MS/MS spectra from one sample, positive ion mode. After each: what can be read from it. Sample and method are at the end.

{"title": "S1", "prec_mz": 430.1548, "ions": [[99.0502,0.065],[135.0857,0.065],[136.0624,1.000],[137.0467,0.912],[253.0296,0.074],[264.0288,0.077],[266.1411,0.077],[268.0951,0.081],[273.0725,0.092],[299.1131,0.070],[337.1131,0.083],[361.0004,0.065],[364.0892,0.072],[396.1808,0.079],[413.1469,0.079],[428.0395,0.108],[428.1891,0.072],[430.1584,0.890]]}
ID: Ion C16H24N5O9+, likely [M+H]+ of C16H23N5O9; structure open. A better scan would help confirm this. (p = 0.74). RT = 0.6 min.
Annotated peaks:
430.1584 C16H24N5O9+ (precursor)
364.0892 C14H14N5O7+
337.1131 C14H17N4O6+
273.0725 C10H13N2O7+
266.1411 C15H16N5+
253.0296 C6H9N2O9+
137.0467 C5H5N4O+
136.0624 C5H6N5+

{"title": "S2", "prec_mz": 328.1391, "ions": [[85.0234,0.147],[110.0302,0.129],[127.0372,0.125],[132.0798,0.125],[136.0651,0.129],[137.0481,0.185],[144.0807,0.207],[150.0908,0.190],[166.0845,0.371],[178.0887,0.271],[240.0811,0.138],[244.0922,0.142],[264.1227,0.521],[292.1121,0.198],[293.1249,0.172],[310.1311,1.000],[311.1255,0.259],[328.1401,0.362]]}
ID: Tentative composition C15H22NO7+. (p = 0.56). RT = 0.7 min.
Annotated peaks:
328.1401 C15H22NO7+ (precursor)
310.1311 C15H20NO6+
264.1227 C14H18NO4+
150.0908 C9H12NO+
144.0807 C10H10N+
132.0798 C9H10N+

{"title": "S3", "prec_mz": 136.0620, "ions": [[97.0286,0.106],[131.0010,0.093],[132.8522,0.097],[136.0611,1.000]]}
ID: Tentative composition C5H6N5+. RT = 2.9 min

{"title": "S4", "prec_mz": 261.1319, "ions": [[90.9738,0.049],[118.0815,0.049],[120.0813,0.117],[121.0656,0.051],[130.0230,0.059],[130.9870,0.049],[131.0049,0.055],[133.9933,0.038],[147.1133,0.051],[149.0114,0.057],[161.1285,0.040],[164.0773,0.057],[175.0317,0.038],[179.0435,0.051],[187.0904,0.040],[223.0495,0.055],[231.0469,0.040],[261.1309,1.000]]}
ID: Low-mass fragments fit 121.0656 C8H9O+, 120.0813 C8H10N+. Often a marker: 120.0813 (phenylalanine immonium); isomers are possible. RT = 3.1 min

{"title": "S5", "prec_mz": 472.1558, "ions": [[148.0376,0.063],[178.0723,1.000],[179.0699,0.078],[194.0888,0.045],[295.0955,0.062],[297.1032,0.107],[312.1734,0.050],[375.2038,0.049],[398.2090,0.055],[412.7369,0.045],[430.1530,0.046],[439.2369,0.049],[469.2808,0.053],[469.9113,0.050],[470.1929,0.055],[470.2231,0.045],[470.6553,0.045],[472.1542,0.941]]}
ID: Tentative composition C20H22N7O7+. (p = 0.68). RT = 3.2 min.
Ranked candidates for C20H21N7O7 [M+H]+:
10-Formyldihydrofolate, Nc1nc2c(c(=O)[nH]1)N=C(CN(C=O)c1ccc(C(=O)NC(CCC(=O)O)C(=O)O)cc1)CN2: 0.46
something else: 0.54
Annotated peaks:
472.1542 C20H22N7O7+ (precursor)
179.0699 C10H11O3+

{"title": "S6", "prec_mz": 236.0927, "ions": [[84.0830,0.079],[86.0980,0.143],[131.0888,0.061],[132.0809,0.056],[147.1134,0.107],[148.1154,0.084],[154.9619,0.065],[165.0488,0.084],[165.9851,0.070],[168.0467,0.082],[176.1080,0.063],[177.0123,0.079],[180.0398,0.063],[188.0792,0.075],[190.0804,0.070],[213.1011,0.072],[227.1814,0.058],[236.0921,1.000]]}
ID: Low-mass fragments fit 132.0809 C9H10N+. RT = 3.2 min

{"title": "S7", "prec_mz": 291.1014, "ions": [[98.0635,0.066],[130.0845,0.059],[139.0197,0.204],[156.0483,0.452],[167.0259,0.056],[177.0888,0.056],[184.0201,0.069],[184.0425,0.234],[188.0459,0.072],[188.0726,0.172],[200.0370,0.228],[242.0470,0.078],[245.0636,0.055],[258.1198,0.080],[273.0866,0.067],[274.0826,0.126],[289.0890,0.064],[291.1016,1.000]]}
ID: Precursor loses C3H9NO2 to 200.0370. RT = 3.3 min

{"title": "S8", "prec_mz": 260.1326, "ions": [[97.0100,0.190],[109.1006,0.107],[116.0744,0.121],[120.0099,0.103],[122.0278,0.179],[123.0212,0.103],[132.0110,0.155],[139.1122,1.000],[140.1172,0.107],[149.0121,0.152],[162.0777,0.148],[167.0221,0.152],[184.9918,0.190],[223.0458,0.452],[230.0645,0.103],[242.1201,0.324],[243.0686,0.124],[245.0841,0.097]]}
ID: Tentative composition C12H22NO3S+. (p = 0.55). RT = 3.8 min.
Annotated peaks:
242.1201 C12H20NO2S+
139.1122 C9H15O+
132.0110 C4H6NO2S+
122.0278 C3H8NO2S+
109.1006 C8H13+
97.0100 C5H5S+

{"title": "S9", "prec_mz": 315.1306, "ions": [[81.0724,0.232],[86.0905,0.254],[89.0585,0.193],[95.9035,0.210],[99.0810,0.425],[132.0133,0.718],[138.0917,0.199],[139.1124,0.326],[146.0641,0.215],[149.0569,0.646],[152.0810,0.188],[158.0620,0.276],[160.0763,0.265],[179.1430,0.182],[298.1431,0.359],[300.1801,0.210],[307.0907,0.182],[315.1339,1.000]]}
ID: Low-mass fragments fit 89.0585 C4H9O2+. Often a marker: 89.0585 (polyethylene glycol unit); isomers are possible. RT = 4.0 min

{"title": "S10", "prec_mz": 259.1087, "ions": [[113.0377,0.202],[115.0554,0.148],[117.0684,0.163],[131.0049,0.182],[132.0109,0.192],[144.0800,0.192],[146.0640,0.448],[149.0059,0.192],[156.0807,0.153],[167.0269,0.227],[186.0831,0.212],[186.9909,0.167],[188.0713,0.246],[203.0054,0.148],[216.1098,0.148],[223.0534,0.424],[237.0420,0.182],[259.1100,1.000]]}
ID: Low-mass fragments fit 156.0807 C11H10N+, 115.0554 C9H7+. RT = 4.2 min

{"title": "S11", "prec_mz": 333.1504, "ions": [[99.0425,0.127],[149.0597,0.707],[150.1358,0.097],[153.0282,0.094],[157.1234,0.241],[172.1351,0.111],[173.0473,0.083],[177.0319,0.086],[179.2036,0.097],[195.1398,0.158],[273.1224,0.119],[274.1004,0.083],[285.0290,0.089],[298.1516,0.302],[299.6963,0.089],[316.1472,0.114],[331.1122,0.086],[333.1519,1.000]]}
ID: Low-mass fragments fit 157.1234 C9H17O2+. RT = 4.2 min

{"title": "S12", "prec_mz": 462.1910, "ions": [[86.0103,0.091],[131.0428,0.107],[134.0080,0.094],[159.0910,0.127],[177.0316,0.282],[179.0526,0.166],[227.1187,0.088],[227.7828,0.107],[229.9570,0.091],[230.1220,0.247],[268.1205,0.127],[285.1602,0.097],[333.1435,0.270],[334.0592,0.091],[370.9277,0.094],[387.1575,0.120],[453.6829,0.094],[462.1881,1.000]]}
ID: Ion C19H32N3O8S+, likely [M+H]+ of C19H31N3O8S; structure open. Class: Carboxylic acids and derivatives. A better scan would help confirm this. (p = 0.80). RT = 4.5 min.
Annotated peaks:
462.1881 C19H32N3O8S+ (precursor)
387.1575 C17H27N2O6S+
334.0592 C12H16NO8S+
333.1435 C17H21N2O5+
285.1602 C17H21N2O2+
268.1205 C10H22NO5S+
230.1220 C11H20NO2S+
227.1187 C14H15N2O+
179.0526 C10H11OS+
177.0316 C5H9N2O3S+
159.0910 C10H11N2+
134.0080 C3H4NO5+

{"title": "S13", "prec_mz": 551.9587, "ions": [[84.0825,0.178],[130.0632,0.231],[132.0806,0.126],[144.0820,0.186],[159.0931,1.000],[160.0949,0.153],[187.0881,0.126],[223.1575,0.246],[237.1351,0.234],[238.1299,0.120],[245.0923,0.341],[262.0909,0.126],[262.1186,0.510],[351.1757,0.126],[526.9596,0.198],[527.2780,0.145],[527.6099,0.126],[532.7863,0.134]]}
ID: Low-mass fragments fit 144.0820 C10H10N+, 132.0806 C9H10N+. RT = 4.6 min

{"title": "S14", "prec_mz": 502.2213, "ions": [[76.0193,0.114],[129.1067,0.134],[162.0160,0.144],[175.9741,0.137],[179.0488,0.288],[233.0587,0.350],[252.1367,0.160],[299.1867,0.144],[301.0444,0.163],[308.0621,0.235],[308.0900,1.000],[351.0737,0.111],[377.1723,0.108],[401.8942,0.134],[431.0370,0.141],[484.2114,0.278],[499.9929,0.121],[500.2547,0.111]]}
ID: Precursor loses H2O to 484.2114. RT = 4.7 min

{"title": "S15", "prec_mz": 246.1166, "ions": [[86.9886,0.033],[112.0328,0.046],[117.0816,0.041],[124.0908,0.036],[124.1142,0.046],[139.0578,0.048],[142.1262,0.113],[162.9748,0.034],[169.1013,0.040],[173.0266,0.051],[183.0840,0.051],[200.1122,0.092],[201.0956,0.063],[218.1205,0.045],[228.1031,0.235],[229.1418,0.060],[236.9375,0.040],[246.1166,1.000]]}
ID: Ion C11H20NO3S+, likely [M+H]+ of C11H19NO3S; structure open. RT = 5.6 min

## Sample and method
Sample origin: Mus musculus
MS platform: Bruker impact HD (Q-TOF)
Preparation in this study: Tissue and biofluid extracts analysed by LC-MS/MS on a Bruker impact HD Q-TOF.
This injection: treatment: poly(I:C) (maternal immune stimulation); material: fetal liver; time: embryonic day 17.5
Study: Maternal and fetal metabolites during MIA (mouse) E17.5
